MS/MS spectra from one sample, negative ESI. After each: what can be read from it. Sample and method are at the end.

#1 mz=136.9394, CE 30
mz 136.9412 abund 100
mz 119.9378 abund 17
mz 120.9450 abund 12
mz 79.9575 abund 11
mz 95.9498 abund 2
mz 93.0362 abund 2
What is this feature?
Reads as inorganic or metal-containing ion. Confidence 0.80. Eluted at 6.8 min.

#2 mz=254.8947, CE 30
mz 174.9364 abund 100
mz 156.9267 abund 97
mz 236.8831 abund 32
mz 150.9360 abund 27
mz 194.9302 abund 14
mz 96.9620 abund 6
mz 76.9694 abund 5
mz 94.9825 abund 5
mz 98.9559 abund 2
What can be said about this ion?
Ion CH3O9S3-, likely [M-H]- of CH4O9S3; structure open. Confidence 0.80. The spectrum may be mixed. Eluted at 6.8 min.
Fragment ions: 236.8831 CHO8S3- loss of H2O | 174.9364 CH3O6S2- loss of SO3 | 156.9267 CHO5S2- loss of H2O4S | 76.9694 CHO2S- loss of H2O7S2
Possible structures for CH4O9S3 [M-H]- (probability): methanetrisulfonic acid, O=S(=O)(O)C(S(=O)(=O)O)S(=O)(=O)O 0.40 | not listed 0.60

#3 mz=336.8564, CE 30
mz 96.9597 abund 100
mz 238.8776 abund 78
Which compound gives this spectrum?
Reads as inorganic or metal-containing ion. Confidence 0.80. Eluted at 6.8 min.

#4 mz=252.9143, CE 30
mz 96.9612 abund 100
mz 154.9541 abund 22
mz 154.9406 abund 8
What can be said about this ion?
Reads as inorganic or metal-containing ion. Confidence 0.80. Eluted at 6.9 min.

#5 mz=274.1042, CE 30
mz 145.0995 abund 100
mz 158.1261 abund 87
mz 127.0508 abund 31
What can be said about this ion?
Composition C10H16N3O6-; not identified further. This scan alone may not settle the call. Eluted at 6.7 min.

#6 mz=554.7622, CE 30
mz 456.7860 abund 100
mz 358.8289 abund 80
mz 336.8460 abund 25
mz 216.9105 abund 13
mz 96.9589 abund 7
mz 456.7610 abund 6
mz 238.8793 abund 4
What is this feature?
Reads as inorganic or metal-containing ion. Confidence 0.80. Eluted at 6.9 min.

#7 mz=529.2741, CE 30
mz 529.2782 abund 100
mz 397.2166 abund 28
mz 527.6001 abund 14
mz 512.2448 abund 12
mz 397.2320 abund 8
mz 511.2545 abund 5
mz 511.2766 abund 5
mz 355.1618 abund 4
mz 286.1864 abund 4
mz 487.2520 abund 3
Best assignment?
Mass differences fit NH3 to 512.2448, C5H8O4 to 397.2320. Eluted at 6.5 min.

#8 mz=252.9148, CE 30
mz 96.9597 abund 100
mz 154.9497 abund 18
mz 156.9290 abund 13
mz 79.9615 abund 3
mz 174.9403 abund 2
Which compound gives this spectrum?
Reads as inorganic or metal-containing ion. This scan alone may not settle the call. Confidence 0.78. Eluted at 6.8 min.

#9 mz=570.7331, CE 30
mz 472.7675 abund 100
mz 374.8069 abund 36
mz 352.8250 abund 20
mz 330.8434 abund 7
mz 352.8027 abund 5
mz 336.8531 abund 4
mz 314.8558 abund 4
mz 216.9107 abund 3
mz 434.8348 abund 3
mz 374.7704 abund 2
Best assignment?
Reads as inorganic or metal-containing ion. Confidence 0.80. Eluted at 6.9 min.

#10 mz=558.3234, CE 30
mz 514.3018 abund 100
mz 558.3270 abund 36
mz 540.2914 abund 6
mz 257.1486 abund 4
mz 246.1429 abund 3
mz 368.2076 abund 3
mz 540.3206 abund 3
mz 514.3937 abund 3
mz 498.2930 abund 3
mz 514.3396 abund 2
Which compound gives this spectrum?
Ion formula probably C24H44N7O8-. Confidence 0.55. Eluted at 6.6 min.
Fragment ions: 558.3270 C24H44N7O8- precursor | 514.3018 C22H40N7O7- loss of C2H4O

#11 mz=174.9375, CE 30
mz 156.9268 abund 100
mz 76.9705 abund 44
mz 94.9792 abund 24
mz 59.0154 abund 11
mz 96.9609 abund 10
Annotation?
Reads as inorganic or metal-containing ion. Confidence 0.80. Eluted at 6.8 min.

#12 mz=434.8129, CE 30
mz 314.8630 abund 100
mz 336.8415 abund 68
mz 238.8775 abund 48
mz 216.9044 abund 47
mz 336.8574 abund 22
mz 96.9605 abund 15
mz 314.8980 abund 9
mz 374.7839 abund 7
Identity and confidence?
Reads as inorganic or metal-containing ion. Confidence 0.80. Eluted at 6.8 min.

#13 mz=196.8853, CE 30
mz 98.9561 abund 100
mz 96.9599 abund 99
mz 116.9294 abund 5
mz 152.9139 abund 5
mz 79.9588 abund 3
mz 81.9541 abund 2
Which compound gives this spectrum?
Reads as inorganic or metal-containing ion. Confidence 0.80. The spectrum may be mixed. Eluted at 6.8 min.

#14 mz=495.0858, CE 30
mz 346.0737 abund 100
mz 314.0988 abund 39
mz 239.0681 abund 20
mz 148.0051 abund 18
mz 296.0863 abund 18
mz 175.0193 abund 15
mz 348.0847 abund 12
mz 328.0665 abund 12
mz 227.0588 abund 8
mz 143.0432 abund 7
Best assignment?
Ion C16H23N4O10S2-, likely [M-H]- of C16H24N4O10S2; structure open. Confidence 0.83. Eluted at 6.9 min.
Possible structures for C16H24N4O10S2 [M-H]- (probability): CC(=O)NC(CCC(=O)NC(CSSCC(NC=O)C(=O)O)C(=O)NCC(=O)O)C(=O)O (in silico) 0.16 | not listed 0.84

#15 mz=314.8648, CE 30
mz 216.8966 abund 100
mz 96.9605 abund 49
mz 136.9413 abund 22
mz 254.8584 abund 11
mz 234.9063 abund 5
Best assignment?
Reads as inorganic or metal-containing ion. Confidence 0.80. Eluted at 6.8 min.

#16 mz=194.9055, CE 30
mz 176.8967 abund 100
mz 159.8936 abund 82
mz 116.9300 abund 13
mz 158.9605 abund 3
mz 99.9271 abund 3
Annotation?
Reads as inorganic or metal-containing ion. Confidence 0.80. Eluted at 6.4 min.

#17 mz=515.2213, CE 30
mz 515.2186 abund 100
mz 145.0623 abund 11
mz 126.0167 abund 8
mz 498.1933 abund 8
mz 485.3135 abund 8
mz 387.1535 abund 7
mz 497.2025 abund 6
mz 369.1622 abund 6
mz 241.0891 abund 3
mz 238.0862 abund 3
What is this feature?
Mass differences fit NH3 to 498.1933, C6H10O4 to 369.1622. Eluted at 6.7 min.

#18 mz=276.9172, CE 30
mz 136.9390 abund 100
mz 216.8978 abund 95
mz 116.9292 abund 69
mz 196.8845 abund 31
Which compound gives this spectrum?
Reads as inorganic or metal-containing ion. Confidence 0.80. Eluted at 6.8 min.

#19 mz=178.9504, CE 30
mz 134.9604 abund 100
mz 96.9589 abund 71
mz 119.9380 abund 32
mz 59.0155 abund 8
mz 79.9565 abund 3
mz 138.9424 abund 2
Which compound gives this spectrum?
Reads as inorganic or metal-containing ion. Confidence 0.80. Eluted at 6.8 min.

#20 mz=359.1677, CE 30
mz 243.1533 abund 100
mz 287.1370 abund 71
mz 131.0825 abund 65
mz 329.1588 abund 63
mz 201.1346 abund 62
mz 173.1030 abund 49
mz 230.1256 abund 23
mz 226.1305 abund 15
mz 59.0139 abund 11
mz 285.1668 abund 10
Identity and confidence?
Ion C13H23N6O6-, likely [M-H]- of C13H24N6O6; structure open. Likely class: Polypeptides. Confidence 0.98. Eluted at 6.6 min.
Fragment ions: 329.1588 C12H21N6O5- loss of CH2O | 287.1370 C11H19N4O5- loss of C2H4N2O | 285.1668 C11H21N6O3- loss of C2H2O3 | 230.1256 C8H16N5O3- loss of C5H7NO3 | 201.1346 C8H17N4O2- loss of C5H6N2O4 | 173.1030 C6H13N4O2- loss of C7H10N2O4 | 131.0825 C5H11N2O2- | 59.0139 C2H3O2-

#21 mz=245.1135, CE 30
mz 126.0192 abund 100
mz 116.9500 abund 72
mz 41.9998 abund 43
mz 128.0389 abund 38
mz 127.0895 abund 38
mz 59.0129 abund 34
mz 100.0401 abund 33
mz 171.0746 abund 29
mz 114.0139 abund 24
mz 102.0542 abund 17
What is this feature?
Ion formula probably C10H17N2O5-. This scan alone may not settle the call. Confidence 0.77. Eluted at 6.7 min.
Fragment ions: 126.0192 C5H4NO3- loss of C5H13NO2 | 100.0401 C4H6NO2- loss of C6H11NO3 | 59.0129 C2H3O2- loss of C8H14N2O3 | 41.9998 CNO-

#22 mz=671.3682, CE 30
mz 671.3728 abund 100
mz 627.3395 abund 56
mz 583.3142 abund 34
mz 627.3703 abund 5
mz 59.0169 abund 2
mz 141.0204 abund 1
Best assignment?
Formula candidates: C34H55O13- (score 0.21, explains 93%). Eluted at 6.7 min.

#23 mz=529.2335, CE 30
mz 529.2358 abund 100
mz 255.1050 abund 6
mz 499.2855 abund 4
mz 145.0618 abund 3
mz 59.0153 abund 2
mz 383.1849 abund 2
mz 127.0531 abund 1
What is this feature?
Ion formula probably C20H33N8O9-. This scan alone may not settle the call. Confidence 0.72. Eluted at 6.7 min.
Fragment ions: 529.2358 C20H33N8O9- precursor | 145.0618 C5H9N2O3-

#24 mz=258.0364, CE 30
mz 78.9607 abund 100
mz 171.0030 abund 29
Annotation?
Composition C6H13NO8P-; not identified further. This scan alone may not settle the call. Some main peaks are unassigned, so the spectrum may be mixed. Eluted at 6.7 min.

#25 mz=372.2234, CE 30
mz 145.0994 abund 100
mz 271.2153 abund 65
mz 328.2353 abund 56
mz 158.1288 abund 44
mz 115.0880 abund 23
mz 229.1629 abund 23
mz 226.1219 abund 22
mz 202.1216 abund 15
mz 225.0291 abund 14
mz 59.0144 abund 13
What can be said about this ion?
Small ions: 115.0880 C5H11N2O-, 59.0144 C2H3O2-. Eluted at 6.5 min.

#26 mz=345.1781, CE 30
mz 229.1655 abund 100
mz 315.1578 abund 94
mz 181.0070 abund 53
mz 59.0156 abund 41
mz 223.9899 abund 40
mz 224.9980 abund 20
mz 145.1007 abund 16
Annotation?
Ion formula probably C14H25N4O6-. This scan alone may not settle the call. Eluted at 6.7 min.

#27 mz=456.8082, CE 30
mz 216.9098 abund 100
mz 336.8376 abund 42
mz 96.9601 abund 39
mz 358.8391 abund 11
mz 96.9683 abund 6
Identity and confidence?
Reads as inorganic or metal-containing ion. Confidence 0.80. Eluted at 6.8 min.

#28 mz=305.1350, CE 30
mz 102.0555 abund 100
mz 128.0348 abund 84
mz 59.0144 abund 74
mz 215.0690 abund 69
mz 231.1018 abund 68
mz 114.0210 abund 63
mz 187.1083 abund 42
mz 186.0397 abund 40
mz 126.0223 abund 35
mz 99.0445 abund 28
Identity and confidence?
Ion formula probably C12H21N2O7-. This ion alone may not settle the call. Confidence 0.70. Eluted at 6.7 min.
Fragment ions: 187.1083 C8H15N2O3- loss of C4H6O4 | 186.0397 C7H8NO5- loss of C5H13NO2 | 128.0348 C5H6NO3- loss of C7H15NO4 | 102.0555 C4H8NO2- | 99.0445 C5H7O2- | 59.0144 C2H3O2-

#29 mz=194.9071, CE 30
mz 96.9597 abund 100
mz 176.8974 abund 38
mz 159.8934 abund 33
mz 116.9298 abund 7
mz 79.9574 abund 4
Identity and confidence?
Reads as inorganic or metal-containing ion. This scan alone may not settle the call. Confidence 0.78. Eluted at 6.9 min.

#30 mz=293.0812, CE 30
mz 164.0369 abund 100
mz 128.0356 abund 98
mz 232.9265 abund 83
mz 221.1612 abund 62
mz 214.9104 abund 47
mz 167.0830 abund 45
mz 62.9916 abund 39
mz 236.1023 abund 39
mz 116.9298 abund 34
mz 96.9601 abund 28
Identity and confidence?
Mass differences fit C5H7NO3 to 164.0369. Eluted at 6.8 min.

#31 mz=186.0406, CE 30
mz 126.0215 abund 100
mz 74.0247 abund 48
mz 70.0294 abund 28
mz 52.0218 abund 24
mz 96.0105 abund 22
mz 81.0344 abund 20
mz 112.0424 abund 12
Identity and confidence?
Ion formula probably C7H8NO5-. This scan alone may not settle the call. Some main peaks are unassigned, so the spectrum may be mixed. Eluted at 6.7 min.

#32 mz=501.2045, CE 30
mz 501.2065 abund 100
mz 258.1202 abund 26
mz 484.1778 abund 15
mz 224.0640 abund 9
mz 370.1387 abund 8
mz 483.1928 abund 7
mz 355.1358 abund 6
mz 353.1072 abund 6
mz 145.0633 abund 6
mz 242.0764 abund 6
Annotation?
Tentatively NC(=O)CCC(NC(=O)C(CCC(N)=O)NC(=O)C(CC(N)=O)NC(=O)C(N)CC(N)=O)C(=O)O or a related isomer (C18H30N8O9, [M-H]-). Likely class: Polypeptides. Confidence 0.52. Eluted at 6.8 min.
Fragment ions: 501.2065 C18H29N8O9- precursor | 484.1778 C18H26N7O9- loss of NH3 | 483.1928 C18H27N8O8- loss of H2O | 242.0764 C9H12N3O5-
Possible structures for C18H30N8O9 [M-H]- (probability): NC(=O)CCC(NC(=O)C(CCC(N)=O)NC(=O)C(CC(N)=O)NC(=O)C(N)CC(N)=O)C(=O)O 0.37 | not listed 0.63

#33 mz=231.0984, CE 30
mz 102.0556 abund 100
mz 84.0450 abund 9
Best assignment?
Ion C9H15N2O5-, likely [M-H]- of C9H16N2O5; structure open. Likely class: Carboxylic acids and derivatives. This scan alone may not settle the call. Confidence 0.84. Eluted at 6.7 min.
Fragment ions: 102.0556 C4H8NO2- loss of C5H7NO3 | 84.0450 C4H6NO- loss of C5H9NO4
Possible structures for C9H16N2O5 [M-H]- (probability): gamma-Glutamyl-2-aminobutyric acid, CCC(NC(=O)CCC(N)C(=O)O)C(=O)O 0.30 | gamma-Glutamyl-GABA, NC(CCC(=O)NCCCC(=O)O)C(=O)O 0.12 | 2-[3-(methylamino)propanoylamino]pentanedioic acid, CNCCC(=O)NC(CCC(=O)O)C(=O)O 0.05 | not listed 0.53

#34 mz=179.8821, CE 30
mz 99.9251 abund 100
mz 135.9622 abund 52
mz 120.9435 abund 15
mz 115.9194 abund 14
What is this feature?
Reads as inorganic or metal-containing ion. This scan alone may not settle the call. Confidence 0.78. Eluted at 6.8 min.

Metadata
Mass spectrometer: ABI Sciex 6600 TripleTOF
Sample: run type: pooled QC; method: HILIC, negative mode; sample source: holobiont; chromatography: HILIC; ACQUITY UPLC BEH Amide (100 x 2.1mm,1.7um); material: Holobiont
Project: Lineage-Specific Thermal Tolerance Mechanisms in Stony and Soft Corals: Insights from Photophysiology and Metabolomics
